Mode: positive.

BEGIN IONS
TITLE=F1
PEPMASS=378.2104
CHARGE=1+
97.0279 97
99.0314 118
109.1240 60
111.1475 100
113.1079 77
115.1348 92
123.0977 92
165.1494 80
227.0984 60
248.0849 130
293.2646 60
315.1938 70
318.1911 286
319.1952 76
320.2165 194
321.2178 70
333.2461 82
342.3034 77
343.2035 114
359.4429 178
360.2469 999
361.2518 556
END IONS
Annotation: Precursor loses C2H4O2 to 318.1911. Low-mass fragments fit 97.0279 C5H5O2+. No formula scored well. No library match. RT = 80.1 min

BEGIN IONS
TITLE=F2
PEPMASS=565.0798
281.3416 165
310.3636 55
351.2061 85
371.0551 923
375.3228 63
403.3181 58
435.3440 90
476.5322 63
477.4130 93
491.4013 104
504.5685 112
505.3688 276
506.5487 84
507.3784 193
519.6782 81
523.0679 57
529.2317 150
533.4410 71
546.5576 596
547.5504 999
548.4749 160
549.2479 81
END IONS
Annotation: Best ion formula, uncertain: C16H27N2O16P2+. RT = 80.2 min

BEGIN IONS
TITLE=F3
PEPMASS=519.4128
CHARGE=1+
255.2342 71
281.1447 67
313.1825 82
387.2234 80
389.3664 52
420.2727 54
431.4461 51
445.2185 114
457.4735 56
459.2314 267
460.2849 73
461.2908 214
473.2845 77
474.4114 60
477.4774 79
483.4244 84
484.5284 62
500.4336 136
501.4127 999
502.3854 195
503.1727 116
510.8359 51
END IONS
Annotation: Best ion formula, uncertain: C31H55N2O4+. A better scan would help confirm this. Some main peaks are unassigned, so the spectrum may be mixed. RT = 80.4 min

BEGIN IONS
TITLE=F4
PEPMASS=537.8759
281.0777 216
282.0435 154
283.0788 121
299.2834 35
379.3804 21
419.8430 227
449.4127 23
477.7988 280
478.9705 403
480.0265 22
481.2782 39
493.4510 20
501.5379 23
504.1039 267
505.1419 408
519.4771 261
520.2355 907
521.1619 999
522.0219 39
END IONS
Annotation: Likely inorganic or metal-containing ion. A better scan would help confirm this. RT = 80.4 min

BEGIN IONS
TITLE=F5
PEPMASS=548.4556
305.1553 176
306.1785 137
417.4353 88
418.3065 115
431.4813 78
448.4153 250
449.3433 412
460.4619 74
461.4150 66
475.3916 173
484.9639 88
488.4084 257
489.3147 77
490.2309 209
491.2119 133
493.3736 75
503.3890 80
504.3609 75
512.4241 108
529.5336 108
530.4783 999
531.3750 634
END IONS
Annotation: Best ion formula, uncertain: C34H60NO4+. What was isolated is the M+2 isotope of that ion. RT = 80.7 min

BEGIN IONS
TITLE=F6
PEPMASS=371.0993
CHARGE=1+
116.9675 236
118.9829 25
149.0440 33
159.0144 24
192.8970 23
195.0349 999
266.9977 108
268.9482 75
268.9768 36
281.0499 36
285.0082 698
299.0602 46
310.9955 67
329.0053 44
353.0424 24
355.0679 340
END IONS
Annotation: Likely siloxane background ion. RT = 81.0 min

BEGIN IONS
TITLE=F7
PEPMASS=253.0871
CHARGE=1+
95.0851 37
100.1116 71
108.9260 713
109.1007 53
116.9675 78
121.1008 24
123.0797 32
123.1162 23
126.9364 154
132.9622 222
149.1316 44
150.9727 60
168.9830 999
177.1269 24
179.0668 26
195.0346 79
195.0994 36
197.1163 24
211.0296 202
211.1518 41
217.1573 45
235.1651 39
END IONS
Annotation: Low-mass fragments fit 109.1007 C8H13+. No formula scored well. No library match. RT = 81.1 min

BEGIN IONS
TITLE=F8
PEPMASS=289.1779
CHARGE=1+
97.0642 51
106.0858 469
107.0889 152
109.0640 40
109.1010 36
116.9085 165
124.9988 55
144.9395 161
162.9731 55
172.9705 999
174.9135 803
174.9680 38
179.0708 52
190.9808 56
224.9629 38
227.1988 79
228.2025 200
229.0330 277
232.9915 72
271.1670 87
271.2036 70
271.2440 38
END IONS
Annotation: Low-mass fragments fit 97.0642 C6H9O+. No formula scored well. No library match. RT = 81.2 min

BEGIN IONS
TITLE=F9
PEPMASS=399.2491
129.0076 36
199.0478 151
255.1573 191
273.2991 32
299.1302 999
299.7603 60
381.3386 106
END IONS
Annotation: Ion formula C18H40O7P+; adduct and structure open. A better scan would help confirm this. Some main peaks are unassigned, so the spectrum may be mixed. RT = 81.3 min

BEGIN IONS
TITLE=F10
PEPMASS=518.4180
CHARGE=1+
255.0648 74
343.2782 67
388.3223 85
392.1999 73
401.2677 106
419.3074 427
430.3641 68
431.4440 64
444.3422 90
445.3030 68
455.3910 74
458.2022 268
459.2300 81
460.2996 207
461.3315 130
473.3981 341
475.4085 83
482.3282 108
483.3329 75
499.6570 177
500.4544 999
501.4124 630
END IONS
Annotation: Best ion formula, uncertain: C32H56NO4+. A better scan would help confirm this. RT = 81.3 min

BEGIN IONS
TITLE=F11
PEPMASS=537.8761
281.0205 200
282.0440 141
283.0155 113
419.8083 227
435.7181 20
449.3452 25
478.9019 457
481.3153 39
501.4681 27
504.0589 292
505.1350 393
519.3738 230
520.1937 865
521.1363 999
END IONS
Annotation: Likely inorganic or metal-containing ion. A better scan would help confirm this. RT = 81.5 min

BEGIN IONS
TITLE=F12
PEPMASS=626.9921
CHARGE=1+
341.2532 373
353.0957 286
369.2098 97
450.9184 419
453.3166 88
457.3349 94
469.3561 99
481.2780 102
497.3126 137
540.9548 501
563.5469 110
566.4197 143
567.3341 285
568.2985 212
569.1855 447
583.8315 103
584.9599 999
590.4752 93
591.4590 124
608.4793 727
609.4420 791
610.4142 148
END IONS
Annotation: Likely inorganic or metal-containing ion. A better scan would help confirm this. RT = 81.7 min

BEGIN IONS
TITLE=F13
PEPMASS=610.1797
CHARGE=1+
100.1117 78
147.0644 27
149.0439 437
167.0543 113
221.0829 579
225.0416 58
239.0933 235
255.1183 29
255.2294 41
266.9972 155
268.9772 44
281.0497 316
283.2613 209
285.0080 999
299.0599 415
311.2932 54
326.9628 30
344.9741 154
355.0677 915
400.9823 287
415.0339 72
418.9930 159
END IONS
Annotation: Low-mass fragments fit 149.0439 C5H9O5+, 100.1117 C6H14N+. No formula scored well. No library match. RT = 81.8 min

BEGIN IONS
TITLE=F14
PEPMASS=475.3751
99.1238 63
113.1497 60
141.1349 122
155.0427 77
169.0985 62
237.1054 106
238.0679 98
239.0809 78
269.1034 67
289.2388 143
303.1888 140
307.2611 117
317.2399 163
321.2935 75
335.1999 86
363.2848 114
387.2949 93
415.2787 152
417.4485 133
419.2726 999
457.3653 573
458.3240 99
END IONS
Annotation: Best ion formula, uncertain: C30H51O4+. Some main peaks are unassigned, so the spectrum may be mixed. RT = 82.0 min

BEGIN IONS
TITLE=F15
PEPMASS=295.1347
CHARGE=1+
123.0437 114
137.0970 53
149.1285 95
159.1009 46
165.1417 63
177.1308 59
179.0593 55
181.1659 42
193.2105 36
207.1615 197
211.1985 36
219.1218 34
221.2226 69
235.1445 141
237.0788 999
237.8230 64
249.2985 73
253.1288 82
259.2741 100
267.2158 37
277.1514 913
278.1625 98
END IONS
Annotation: Likely siloxane background ion. A better scan would help confirm this. RT = 82.0 min

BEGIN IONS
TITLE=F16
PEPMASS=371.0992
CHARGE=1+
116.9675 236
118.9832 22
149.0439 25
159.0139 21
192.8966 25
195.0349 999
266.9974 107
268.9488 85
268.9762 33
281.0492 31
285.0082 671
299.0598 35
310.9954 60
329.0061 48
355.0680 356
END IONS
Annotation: Likely siloxane background ion. RT = 82.1 min

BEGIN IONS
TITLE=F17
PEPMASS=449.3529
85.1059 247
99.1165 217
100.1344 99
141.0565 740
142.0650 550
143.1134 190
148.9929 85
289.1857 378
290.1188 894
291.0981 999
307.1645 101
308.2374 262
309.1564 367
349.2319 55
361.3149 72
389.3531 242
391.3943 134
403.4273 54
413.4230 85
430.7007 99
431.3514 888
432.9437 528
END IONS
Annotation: Low-mass fragments fit 142.0650 C10H8N+, 99.1165 C7H15+. No formula scored well. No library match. RT = 82.3 min

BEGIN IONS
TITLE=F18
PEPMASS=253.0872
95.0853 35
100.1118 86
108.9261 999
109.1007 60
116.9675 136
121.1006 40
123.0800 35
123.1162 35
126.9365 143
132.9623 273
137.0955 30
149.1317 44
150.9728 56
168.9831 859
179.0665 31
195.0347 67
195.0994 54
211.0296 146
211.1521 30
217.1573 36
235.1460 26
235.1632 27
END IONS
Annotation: Low-mass fragments fit 109.1007 C8H13+. No formula scored well. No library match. RT = 82.3 min

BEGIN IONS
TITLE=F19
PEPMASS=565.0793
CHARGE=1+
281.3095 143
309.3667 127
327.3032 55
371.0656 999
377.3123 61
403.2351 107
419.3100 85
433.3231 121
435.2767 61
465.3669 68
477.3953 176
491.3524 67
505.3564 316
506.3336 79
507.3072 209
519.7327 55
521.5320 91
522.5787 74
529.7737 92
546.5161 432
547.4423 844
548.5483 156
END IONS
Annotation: Best ion formula, uncertain: C16H27N2O16P2+. RT = 82.3 min

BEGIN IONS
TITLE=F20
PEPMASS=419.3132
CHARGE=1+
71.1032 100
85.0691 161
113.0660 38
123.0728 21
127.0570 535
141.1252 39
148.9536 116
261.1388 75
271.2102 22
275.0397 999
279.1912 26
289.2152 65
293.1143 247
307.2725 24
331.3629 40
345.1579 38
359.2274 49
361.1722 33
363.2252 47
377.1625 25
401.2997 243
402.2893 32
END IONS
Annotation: Ion formula C26H43O4+; adduct and structure open. A better scan would help confirm this. Some main peaks are unassigned, so the spectrum may be mixed. RT = 82.5 min

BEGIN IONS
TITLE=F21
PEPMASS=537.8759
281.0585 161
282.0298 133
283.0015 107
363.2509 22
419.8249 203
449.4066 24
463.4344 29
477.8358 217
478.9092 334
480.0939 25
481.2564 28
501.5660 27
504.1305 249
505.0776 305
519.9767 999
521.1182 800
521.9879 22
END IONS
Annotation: Likely inorganic or metal-containing ion. A better scan would help confirm this. RT = 82.5 min

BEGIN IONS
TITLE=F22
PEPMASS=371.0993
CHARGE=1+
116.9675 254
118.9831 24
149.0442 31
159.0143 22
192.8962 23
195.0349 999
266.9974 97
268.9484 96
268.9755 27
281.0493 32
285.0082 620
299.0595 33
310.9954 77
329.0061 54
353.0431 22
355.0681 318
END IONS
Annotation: Likely siloxane background ion. RT = 83.2 min

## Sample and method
Source: Mus musculus
Mass spectrometer: LTQ Orbitrap Velos Pro
Time: 1 days
Material: lung
Method: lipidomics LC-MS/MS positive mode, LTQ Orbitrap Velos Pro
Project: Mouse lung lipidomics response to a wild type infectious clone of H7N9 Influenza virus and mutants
Tags: omics, lipidomics, H7N9
